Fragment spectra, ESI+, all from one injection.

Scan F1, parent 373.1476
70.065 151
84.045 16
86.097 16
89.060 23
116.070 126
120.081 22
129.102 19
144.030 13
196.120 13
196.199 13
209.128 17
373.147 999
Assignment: Low-mass fragments fit 144.030 C5H6NO4+, 120.081 C8H10N+, 116.070 C5H10NO2+, 89.060 C4H9O2+, 86.097 C5H12N+, 84.045 C4H6NO+, 70.065 C4H8N+. Formula: undetermined. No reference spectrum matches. Eluted at 2.5 min.

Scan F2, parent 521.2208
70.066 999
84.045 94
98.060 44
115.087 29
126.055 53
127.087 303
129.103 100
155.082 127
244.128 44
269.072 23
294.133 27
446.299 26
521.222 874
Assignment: Low-mass fragments fit 155.082 C7H11N2O2+, 129.103 C6H13N2O+, 127.087 C6H11N2O+, 126.055 C6H8NO2+, 84.045 C4H6NO+, 70.066 C4H8N+. Formula: undetermined. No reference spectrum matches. Eluted at 2.5 min.

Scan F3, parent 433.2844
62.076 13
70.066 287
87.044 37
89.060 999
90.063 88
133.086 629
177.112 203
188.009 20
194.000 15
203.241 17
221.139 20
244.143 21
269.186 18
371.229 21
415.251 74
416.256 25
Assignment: Low-mass fragments fit 133.086 C6H13O3+, 89.060 C4H9O2+, 70.066 C4H8N+. Tentative formulas, best first: C20H41N4O4S+ (score 0.43, explains 82%). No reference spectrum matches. Eluted at 2.6 min.

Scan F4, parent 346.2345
60.045 50 C2H6NO+
70.065 197 C4H8N+
72.081 227 C4H10N+
74.060 84 C3H8NO+
84.044 67 C4H6NO+
86.097 258 C5H12N+
101.071 176 C4H9N2O+
102.091 87 C5H12NO+
133.939 39
187.144 999 C9H19N2O2+
194.048 36
215.139 320 C10H19N2O3+
247.944 42
263.793 39
Assignment: Tentatively Thr-Leu-Ile, CCC(C)C(NC(=O)C(CC(C)C)NC(=O)C(N)C(C)O)C(=O)O or a related isomer (C16H31N3O5, [M+H]+). Likely class: Polypeptides. Estimated probability 0.52. Eluted at 2.6 min.
Candidates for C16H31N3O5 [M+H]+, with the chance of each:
Thr-Ile-Ile, CCC(C)C(NC(=O)C(NC(=O)C(N)C(C)O)C(C)CC)C(=O)O 0.18
Thr-Leu-Ile, CCC(C)C(NC(=O)C(CC(C)C)NC(=O)C(N)C(C)O)C(=O)O 0.05
Thr-Ile-Leu, CCC(C)C(NC(=O)C(N)C(C)O)C(=O)NC(CC(C)C)C(=O)O 0.04
not listed 0.73

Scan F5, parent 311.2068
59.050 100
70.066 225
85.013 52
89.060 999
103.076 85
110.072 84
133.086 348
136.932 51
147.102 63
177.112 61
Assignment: Low-mass fragments fit 147.102 C7H15O3+, 133.086 C6H13O3+, 103.076 C5H11O2+, 89.060 C4H9O2+, 70.066 C4H8N+, 59.050 C3H7O+. Formula: undetermined. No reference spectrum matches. Eluted at 2.7 min.

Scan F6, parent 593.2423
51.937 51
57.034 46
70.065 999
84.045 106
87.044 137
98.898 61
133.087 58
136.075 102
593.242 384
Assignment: Low-mass fragments fit 87.044 C4H7O2+, 84.045 C4H6NO+, 70.065 C4H8N+. Tentative formulas, best first: C21H41N2O17+ (score 0.10, explains 68%). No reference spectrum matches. Eluted at 3.0 min.

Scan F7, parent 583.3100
70.066 999 C4H8N+
84.045 150 C4H6NO+
86.097 55 C5H12N+
101.071 268 C4H9N2O+
110.072 25
126.055 33
132.102 40 C6H14NO2+
181.097 38
199.108 280 C9H15N2O3+
200.112 24
208.109 26
227.103 340
229.156 156 C11H21N2O3+
240.098 28
336.284 26
339.202 37
355.162 389 C15H23N4O6+
Assignment: C26H43N6O9+; most likely C26H42N6O9 as [M+H]+. No structure assigned. Estimated probability 0.86. Eluted at 3.2 min.

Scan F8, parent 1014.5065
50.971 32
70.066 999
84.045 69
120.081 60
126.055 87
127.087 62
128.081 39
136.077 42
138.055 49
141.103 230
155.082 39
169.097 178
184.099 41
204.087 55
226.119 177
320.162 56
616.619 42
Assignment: Low-mass fragments fit 169.097 C8H13N2O2+, 141.103 C7H13N2O+, 127.087 C6H11N2O+, 126.055 C6H8NO2+, 120.081 C8H10N+, 84.045 C4H6NO+, 70.066 C4H8N+. Formula: undetermined. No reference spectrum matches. Eluted at 3.4 min.

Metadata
Source: Homo sapiens
Instrument: Q Exactive
Preparation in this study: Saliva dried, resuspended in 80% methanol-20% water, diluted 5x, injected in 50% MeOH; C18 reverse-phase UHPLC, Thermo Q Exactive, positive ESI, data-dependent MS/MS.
Material: saliva
Extract: 80% methanol
Time: 12:00 h
Dataset: SEED - Saliva Dataset
Keywords: saliva, human, SEED
